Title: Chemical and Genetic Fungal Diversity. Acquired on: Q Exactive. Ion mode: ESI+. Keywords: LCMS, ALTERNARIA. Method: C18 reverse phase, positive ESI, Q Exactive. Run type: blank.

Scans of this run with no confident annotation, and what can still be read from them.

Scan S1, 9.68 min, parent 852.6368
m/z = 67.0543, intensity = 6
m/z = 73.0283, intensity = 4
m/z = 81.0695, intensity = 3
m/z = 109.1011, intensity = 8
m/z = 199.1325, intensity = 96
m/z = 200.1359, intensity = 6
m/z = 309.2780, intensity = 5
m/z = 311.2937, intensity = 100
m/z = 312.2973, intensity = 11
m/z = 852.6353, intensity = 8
By mass alone: 109.1011 C8H13+, 67.0543 C5H7+.

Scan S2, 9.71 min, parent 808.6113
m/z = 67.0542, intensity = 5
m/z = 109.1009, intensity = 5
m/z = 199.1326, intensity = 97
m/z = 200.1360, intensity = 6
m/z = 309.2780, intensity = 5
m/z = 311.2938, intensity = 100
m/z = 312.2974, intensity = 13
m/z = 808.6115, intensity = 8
C43H86NO12+; most likely C43H82O12 as [M+NH4]+. No structure assigned. Estimated probability 0.89.
Candidates for C43H82O12 [M+NH4]+, with the chance of each: CCCCCCCCCCCCCCCCCC(=O)OCCOCCOCCOCCOCCOCCOCCOCCOC(=O)CCCCCCCC=O (in silico), p=21% | not listed, p=79%
Annotated peaks: m/z 808.6115 C43H86NO12+ precursor | m/z 311.2938 C20H39O2+ | m/z 309.2780 C20H37O2+ | m/z 199.1326 C11H19O3+ | m/z 109.1009 C8H13+ | m/z 67.0542 C5H7+

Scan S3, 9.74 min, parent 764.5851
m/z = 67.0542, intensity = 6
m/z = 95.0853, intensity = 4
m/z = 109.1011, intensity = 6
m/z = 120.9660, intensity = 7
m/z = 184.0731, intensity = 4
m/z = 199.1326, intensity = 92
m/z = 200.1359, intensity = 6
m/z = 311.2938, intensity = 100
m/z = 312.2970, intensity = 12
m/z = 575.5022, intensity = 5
By mass alone: 109.1011 C8H13+, 67.0542 C5H7+.

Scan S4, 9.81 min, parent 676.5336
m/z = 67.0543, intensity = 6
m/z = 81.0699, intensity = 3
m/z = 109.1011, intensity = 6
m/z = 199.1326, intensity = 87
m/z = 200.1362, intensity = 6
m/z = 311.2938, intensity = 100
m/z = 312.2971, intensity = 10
By mass alone: 109.1011 C8H13+, 67.0543 C5H7+.

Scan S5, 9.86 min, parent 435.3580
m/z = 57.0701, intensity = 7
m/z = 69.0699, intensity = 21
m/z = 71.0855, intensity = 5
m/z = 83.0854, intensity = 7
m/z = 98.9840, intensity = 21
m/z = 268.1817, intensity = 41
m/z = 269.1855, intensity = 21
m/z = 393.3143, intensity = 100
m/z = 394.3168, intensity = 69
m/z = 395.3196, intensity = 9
Ion formula probably C24H52O4P+. This spectrum alone may not be enough to confirm it.

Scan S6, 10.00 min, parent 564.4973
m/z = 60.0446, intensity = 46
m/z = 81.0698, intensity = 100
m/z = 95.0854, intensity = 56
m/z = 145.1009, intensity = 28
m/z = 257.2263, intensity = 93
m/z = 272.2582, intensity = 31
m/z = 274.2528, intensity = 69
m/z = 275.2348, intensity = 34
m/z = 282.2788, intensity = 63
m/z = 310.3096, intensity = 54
Probably Cer 35:3;O3, C35H65NO4, as [M+H]+. Estimated probability 0.76.
Annotated peaks: m/z 310.3096 C20H40NO+ | m/z 282.2788 C18H36NO+ | m/z 274.2528 C19H32N+ | m/z 272.2582 C16H34NO2+ | m/z 257.2263 C19H29+ | m/z 145.1009 C11H13+ | m/z 95.0854 C7H11+ | m/z 81.0698 C6H9+ | m/z 60.0446 C2H6NO+

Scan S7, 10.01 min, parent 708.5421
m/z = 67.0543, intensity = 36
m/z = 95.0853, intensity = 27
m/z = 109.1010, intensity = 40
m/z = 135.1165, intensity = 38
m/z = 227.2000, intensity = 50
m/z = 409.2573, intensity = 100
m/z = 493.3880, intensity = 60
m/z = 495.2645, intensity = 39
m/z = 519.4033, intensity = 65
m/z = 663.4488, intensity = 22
Ion formula probably C41H74NO8+.
Annotated peaks: m/z 519.4033 C32H55O5+ | m/z 493.3880 C30H53O5+ | m/z 409.2573 C23H37O6+ | m/z 227.2000 C14H27O2+ | m/z 135.1165 C10H15+ | m/z 109.1010 C8H13+ | m/z 95.0853 C7H11+ | m/z 67.0543 C5H7+

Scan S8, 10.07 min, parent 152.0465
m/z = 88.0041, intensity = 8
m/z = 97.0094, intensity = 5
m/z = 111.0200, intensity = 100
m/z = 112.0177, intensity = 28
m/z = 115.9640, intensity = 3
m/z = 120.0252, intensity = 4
Formula candidates: C4H11NO3P+, score 0.12.
